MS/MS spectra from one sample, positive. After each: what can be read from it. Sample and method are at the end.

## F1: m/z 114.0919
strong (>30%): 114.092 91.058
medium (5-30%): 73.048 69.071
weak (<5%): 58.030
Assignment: Ion formula C6H12NO+; adduct and structure open. RT 1.1 min.

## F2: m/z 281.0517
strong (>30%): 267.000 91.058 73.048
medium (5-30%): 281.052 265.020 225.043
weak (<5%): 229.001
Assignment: Likely siloxane background ion. RT 1.1 min.

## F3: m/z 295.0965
strong (>30%): 74.024 [C2H4NO2+] 166.054 [C5H12NO3S+] 75.027 56.050 [C3H6N+] 168.066 [C8H10NO3+] 149.027 [C5H9O3S+]
medium (5-30%): 102.056 [C4H8NO2+] 84.045 [C4H6NO+] 231.098 [C9H15N2O5+ loss of CH4OS] 130.050 [C5H8NO3+] 185.092 [C8H13N2O3+] 232.064 [C9H14NO4S+ loss of CH5NO2] 131.017 [C5H7O2S+] 214.071 [C9H12NO5+ loss of CH7NOS]
weak (<5%): 213.087 [C9H13N2O4+ loss of CH6O2S]
Assignment: [M+H]+ of C10H18N2O6S; best candidate, uncertain: gamma-Glutamyl-methionine sulfoxide, C[S+]([O-])CCC(NC(=O)CCC(N)C(=O)O)C(=O)O. Likely class: Carboxylic acids and derivatives. RT 1.1 min.
Chance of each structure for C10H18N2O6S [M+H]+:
gamma-Glutamyl-methionine sulfoxide, C[S+]([O-])CCC(NC(=O)CCC(N)C(=O)O)C(=O)O, p=0.55
C[S+]([O-])CCC(NC(=O)C(N)CCC(=O)O)C(=O)O, p=0.04
other, p=0.41

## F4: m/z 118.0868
strong (>30%): 118.087 [C5H12NO2+ (precursor)] 86.036 72.082 [C4H10N+ loss of CH2O2]
medium (5-30%): 59.074 58.066 [C3H8N+ loss of C2H4O2] 57.046
weak (<5%): 55.055 [C4H7+ loss of CH5NO2] 101.035 76.040 [C2H6NO2+ loss of C3H6]
Assignment: Ion formula C5H12NO2+; adduct and structure open. Likely class: Carboxylic acids and derivatives. RT 1.1 min.

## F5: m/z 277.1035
strong (>30%): 84.045 [C4H6NO+] 130.050 [C5H8NO3+]
medium (5-30%): 148.061 [C5H10NO4+] 102.056 [C4H8NO2+] 241.082 [C10H13N2O5+ loss of 2 H2O] 259.091 195.077 [C9H11N2O3+ loss of CH6O4]
weak (<5%): 167.082 [C8H11N2O2+] 213.088 [C9H13N2O4+ loss of CH2O2 + H2O]
Assignment: Likely .gamma.-Glutamyl-L-glutamic Acid, NC(CCC(=O)NC(CCC(=O)O)C(=O)O)C(=O)O (C10H16N2O7, [M+H]+). Likely class: Carboxylic acids and derivatives. RT 1.1 min.
Chance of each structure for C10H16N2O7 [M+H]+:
.gamma.-Glutamyl-L-glutamic Acid, NC(CCC(=O)NC(CCC(=O)O)C(=O)O)C(=O)O, p=0.80
Glu-glu, NC(CCC(=O)O)C(=O)NC(CCC(=O)O)C(=O)O, p=0.05
other, p=0.15

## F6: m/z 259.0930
strong (>30%): 84.045 [C4H6NO+] 130.050 [C5H8NO3+]
medium (5-30%): 148.061 [C5H10NO4+] 102.056 [C4H8NO2+] 241.082 [C10H13N2O5+ loss of H2O]
Assignment: Tentatively Glu-glu, NC(CCC(=O)O)C(=O)NC(CCC(=O)O)C(=O)O or a related isomer (C10H16N2O7, [M+H-H2O]+). Likely class: Carboxylic acids and derivatives. RT 1.1 min.
Chance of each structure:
Glu-glu, NC(CCC(=O)O)C(=O)NC(CCC(=O)O)C(=O)O as [M+H-H2O]+, p=0.54
PyroGlu-Glu, O=C(O)CCC(NC(=O)C1CCC(=O)N1)C(=O)O as [M+H]+, p=0.17
.gamma.-Glutamyl-L-glutamic Acid, NC(CCC(=O)NC(CCC(=O)O)C(=O)O)C(=O)O as [M+H-H2O]+, p=0.08
other, p=0.21

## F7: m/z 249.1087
strong (>30%): 120.066 [C4H10NO3+] 74.061 [C3H8NO+] 84.045 [C4H6NO+] 102.056 [C4H8NO2+]
medium (5-30%): 130.050 [C5H8NO3+] 56.050 [C3H6N+] 186.077 [C8H12NO4+ loss of CH5NO2] 231.098 [C9H15N2O5+ loss of H2O] 140.071 [C7H10NO2+] 232.083 [C9H14NO6+ loss of NH3] 185.093 [C8H13N2O3+ loss of CH2O2 + H2O]
Assignment: Likely gamma-glutamylthreonine, CC(O)C(NC(=O)CCC(N)C(=O)O)C(=O)O (C9H16N2O6, [M+H]+). Likely class: Carboxylic acids and derivatives. RT 1.1 min.
Chance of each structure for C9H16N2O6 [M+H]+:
gamma-glutamylthreonine, CC(O)C(NC(=O)CCC(N)C(=O)O)C(=O)O, p=0.77
other, p=0.23

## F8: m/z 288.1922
strong (>30%): 288.192 [C13H26N3O4+ (precursor)] 130.087 [C6H12NO2+] 84.081 [C5H10N+]
medium (5-30%): 60.082 [C3H10N+] 189.160 [C9H21N2O2+ loss of C4H5NO2] 86.097 [C5H12N+] 84.045 [C4H6NO+] 187.108 [C8H15N2O3+] 128.032 187.987
Assignment: Tentative composition C13H26N3O4+. RT 1.1 min.
Chance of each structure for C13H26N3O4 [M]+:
CC(=O)NCC(=O)NC(CCCC[N+](C)(C)C)C(=O)O (in silico), p=0.17
other, p=0.83

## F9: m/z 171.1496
strong (>30%): 89.072 [C3H9N2O+ loss of C6H10] 72.045 [C3H6NO+ loss of C6H13N] 171.150 [C9H19N2O+ (precursor)]
medium (5-30%): 83.086 [C6H11+ loss of C3H8N2O] 100.076 [C5H10NO+ loss of C4H9N] 55.055 [C4H7+] 86.036
Assignment: Ion C9H19N2O+, likely [M+H]+ of C9H18N2O; structure open. RT 1.1 min.
Chance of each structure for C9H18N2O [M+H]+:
3-Cyclohexyl-1,1-dimethylurea, CN(C)C(=O)NC1CCCCC1, p=0.28
other, p=0.72

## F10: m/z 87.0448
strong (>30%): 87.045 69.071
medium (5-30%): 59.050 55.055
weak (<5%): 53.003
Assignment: Mass differences fit CO to 59.050. Low-mass fragments fit 59.050 C3H7O+, 55.055 C4H7+. No formula scored well. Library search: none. RT 1.1 min.

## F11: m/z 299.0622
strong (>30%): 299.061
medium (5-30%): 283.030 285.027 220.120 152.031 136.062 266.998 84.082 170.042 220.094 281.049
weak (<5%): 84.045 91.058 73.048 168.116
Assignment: Low-mass fragments fit 84.082 C5H10N+, 84.045 C4H6NO+. Possible markers: 84.082 (lysine or pipecolate immonium), 84.045 (glutamate or glutamine fragment). No formula scored well. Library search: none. RT 1.2 min.

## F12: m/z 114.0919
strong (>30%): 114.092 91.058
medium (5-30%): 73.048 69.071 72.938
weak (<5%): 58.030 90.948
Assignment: Ion formula C6H12NO+; adduct and structure open. Possibly formed in the source. RT 1.3 min.

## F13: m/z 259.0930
strong (>30%): 84.045 [C4H6NO+] 130.050 [C5H8NO3+]
medium (5-30%): 148.061 [C5H10NO4+] 102.055 [C4H8NO2+] 167.082 [C8H11N2O2+ loss of C2H4O4]
weak (<5%): 241.083 [C10H13N2O5+ loss of H2O]
Assignment: Tentatively Glu-glu, NC(CCC(=O)O)C(=O)NC(CCC(=O)O)C(=O)O or a related isomer (C10H16N2O7, [M+H-H2O]+). Likely class: Carboxylic acids and derivatives. RT 1.3 min.
Chance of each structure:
Glu-glu, NC(CCC(=O)O)C(=O)NC(CCC(=O)O)C(=O)O as [M+H-H2O]+, p=0.54
PyroGlu-Glu, O=C(O)CCC(NC(=O)C1CCC(=O)N1)C(=O)O as [M+H]+, p=0.17
.gamma.-Glutamyl-L-glutamic Acid, NC(CCC(=O)NC(CCC(=O)O)C(=O)O)C(=O)O as [M+H-H2O]+, p=0.08
other, p=0.21

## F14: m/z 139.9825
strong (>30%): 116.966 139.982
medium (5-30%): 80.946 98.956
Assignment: Likely inorganic or metal-containing ion. RT 1.3 min.

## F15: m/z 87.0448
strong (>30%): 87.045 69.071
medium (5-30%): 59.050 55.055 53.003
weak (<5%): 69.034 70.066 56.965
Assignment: Mass differences fit CO to 59.050. Low-mass fragments fit 69.034 C4H5O+, 59.050 C3H7O+. No formula scored well. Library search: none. RT 1.3 min.

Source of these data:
Source: Synechococcus elongatus
Mass spectrometer: Q Exactive HF
Genotype: cutA knockout
Extract: 80% methanol
Treatment: CutA protein flow injection
Data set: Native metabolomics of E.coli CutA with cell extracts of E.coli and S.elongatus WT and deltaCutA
